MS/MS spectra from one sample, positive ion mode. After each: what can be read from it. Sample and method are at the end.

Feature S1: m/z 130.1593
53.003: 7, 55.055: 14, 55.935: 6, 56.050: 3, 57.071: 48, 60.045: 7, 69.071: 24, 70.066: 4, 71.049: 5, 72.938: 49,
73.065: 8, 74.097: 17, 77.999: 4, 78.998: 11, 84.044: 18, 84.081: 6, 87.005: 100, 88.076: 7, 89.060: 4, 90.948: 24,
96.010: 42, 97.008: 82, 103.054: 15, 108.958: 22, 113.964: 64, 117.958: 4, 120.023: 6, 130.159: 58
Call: Tentative composition C8H20N+. The call may need more than this one scan. Much of the strong signal is not assigned to this ion. Observed at 19.3 min.

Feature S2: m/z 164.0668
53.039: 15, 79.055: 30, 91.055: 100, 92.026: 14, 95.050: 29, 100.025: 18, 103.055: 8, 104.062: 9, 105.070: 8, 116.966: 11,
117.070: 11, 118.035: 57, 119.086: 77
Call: Small ions: 119.086 C9H11+, 117.070 C9H9+, 105.070 C8H9+, 103.055 C8H7+, 95.050 C6H7O+, 91.055 C7H7+, 79.055 C6H7+. Formula: undetermined. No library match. Observed at 19.3 min.

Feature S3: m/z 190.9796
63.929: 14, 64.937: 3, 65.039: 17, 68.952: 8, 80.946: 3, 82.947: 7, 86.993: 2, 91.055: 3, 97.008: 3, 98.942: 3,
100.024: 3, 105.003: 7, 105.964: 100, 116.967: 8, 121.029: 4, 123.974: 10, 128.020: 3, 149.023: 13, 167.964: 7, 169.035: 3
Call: Reads as calcium adduct ion (CaC3H7N2O3S+). Observed at 19.4 min.

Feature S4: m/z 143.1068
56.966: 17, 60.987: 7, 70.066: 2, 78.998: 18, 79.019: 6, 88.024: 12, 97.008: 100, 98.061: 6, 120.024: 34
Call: Tentative composition C8H15O2+. The call may need more than this one scan. Much of the strong signal is not assigned to this ion. Observed at 19.4 min.

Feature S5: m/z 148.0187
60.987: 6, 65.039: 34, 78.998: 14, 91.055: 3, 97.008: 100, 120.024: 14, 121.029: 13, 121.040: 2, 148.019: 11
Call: Tentative composition C11H2N+. May be an in-source fragment. Observed at 19.4 min.

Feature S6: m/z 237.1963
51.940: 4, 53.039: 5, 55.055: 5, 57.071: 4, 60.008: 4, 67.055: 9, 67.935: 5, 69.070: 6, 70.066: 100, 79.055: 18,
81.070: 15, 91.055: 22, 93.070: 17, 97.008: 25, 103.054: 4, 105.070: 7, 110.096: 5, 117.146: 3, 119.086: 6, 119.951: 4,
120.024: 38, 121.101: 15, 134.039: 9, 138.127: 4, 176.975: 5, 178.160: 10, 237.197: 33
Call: Tentative composition C14H25N2O+. Observed at 19.5 min.
Peaks: 237.197: precursor; 178.160: C12H20N+; 121.101: C9H13+; 119.086: C9H11+; 110.096: C7H12N+; 105.070: C8H9+; 93.070: C7H9+; 91.055: C7H7+; 81.070: C6H9+; 79.055: C6H7+; 70.066: C4H8N+; 69.070: C5H9+; 67.055: C5H7+; 57.071: C4H9+; 55.055: C4H7+; 53.039: C4H5+

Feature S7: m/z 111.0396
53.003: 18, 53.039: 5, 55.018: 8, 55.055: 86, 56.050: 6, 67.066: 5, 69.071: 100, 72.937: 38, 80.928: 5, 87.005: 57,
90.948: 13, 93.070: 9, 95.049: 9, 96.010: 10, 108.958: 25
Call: Formula: undetermined. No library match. Observed at 19.5 min.

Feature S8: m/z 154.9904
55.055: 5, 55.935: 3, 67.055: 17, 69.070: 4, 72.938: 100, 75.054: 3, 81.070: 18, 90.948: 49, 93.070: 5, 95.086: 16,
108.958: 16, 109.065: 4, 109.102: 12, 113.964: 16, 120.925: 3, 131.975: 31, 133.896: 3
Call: Reads as iron adduct ion (FeC4H7N2O+). Observed at 19.6 min.

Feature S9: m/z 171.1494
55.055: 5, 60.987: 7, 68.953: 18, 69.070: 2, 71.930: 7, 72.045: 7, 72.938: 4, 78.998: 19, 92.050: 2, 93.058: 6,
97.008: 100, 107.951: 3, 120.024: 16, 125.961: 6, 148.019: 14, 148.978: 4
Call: Tentative composition C9H19N2O+. The call may need more than this one scan. Much of the strong signal is not assigned to this ion. Observed at 19.6 min.

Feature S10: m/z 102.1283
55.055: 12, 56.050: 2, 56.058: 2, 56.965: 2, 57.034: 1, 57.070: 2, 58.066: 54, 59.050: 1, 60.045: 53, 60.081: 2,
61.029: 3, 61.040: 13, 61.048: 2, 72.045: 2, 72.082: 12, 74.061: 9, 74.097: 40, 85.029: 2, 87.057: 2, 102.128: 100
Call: Neutral losses: C2H4 to 74.097. Formula: undetermined. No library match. Observed at 19.6 min.

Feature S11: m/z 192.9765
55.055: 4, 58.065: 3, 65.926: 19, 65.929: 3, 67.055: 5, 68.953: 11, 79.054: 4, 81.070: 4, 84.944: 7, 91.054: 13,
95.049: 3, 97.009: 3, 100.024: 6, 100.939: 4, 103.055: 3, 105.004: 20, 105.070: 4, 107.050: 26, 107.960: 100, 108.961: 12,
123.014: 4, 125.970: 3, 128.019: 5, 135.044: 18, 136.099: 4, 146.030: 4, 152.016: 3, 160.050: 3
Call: Formula: undetermined. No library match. Observed at 19.7 min.

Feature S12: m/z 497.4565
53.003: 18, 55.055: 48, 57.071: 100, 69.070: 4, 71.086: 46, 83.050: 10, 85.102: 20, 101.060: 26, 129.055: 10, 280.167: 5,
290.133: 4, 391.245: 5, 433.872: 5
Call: Tentative composition C31H61O4+. Class: Fatty Acyls. Observed at 19.7 min.
Peaks: 129.055: C6H9O3+; 101.060: C5H9O2+; 85.102: C6H13+; 83.050: C5H7O+; 71.086: C5H11+; 69.070: C5H9+; 57.071: C4H9+; 55.055: C4H7+; 53.003: C3HO+

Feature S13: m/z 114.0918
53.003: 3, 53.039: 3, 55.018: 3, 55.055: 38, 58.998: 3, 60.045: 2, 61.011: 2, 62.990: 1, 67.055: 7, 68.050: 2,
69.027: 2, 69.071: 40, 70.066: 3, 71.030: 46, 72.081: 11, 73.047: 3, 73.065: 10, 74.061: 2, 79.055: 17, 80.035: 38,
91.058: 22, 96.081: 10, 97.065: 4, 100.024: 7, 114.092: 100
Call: Ion formula C6H12NO+; adduct and structure open. Observed at 19.7 min.
Peaks: 114.092: precursor; 97.065: C6H9O+; 96.081: C6H10N+; 79.055: C6H7+; 73.065: C4H9O+; 72.081: C4H10N+; 70.066: C4H8N+; 69.071: C5H9+; 68.050: C4H6N+; 67.055: C5H7+; 60.045: C2H6NO+; 55.055: C4H7+; 55.018: C3H3O+; 53.039: C4H5+; 53.003: C3HO+

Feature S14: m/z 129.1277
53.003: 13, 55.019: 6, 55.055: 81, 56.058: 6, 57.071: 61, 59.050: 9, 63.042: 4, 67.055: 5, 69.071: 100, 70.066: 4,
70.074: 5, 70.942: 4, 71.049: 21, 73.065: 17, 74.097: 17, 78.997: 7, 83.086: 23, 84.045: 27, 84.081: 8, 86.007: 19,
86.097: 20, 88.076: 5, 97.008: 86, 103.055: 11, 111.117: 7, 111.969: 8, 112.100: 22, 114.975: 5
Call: Neutral losses: C2H6O to 83.086, C4H8 to 73.065. Small ions: 111.117 C8H15+, 86.097 C5H12N+, 84.081 C5H10N+, 83.086 C6H11+, 74.097 C4H12N+, 73.065 C4H9O+, 71.049 C4H7O+, 59.050 C3H7O+. Formula: undetermined. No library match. Observed at 19.7 min.

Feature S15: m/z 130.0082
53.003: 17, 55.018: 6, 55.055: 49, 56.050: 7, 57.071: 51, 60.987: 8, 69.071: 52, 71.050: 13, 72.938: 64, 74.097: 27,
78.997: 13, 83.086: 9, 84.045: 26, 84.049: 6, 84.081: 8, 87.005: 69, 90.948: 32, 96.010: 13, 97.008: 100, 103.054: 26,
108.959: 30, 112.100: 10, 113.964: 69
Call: Small ions: 55.018 C3H3O+. Formula: undetermined. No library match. Observed at 19.7 min.

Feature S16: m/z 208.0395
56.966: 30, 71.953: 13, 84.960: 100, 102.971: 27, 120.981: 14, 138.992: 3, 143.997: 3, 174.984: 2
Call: Likely inorganic or metal-containing ion. Observed at 19.8 min.

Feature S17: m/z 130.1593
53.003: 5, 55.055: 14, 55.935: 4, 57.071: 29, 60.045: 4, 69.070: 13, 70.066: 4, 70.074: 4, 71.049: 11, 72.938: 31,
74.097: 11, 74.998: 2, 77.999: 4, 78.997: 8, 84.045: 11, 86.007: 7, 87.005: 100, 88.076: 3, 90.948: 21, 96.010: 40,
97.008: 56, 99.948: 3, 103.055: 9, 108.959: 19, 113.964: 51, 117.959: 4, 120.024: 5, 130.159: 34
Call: Tentative composition C8H20N+. The call may need more than this one scan. Much of the strong signal is not assigned to this ion. Observed at 19.8 min.

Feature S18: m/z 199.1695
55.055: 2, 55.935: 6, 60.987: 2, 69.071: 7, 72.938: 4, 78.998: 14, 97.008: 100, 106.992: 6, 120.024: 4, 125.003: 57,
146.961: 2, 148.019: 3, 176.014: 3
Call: Tentative composition C12H23O2+. The call may need more than this one scan. Much of the strong signal is not assigned to this ion. Observed at 19.8 min.

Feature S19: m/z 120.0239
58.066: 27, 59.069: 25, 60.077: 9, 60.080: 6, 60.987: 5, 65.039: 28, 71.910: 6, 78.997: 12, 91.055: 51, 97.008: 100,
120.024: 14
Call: Formula: undetermined. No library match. Observed at 19.9 min.

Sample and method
Instrument: Thermo-Fisher Q-Orbitrap MS/MS
Preparation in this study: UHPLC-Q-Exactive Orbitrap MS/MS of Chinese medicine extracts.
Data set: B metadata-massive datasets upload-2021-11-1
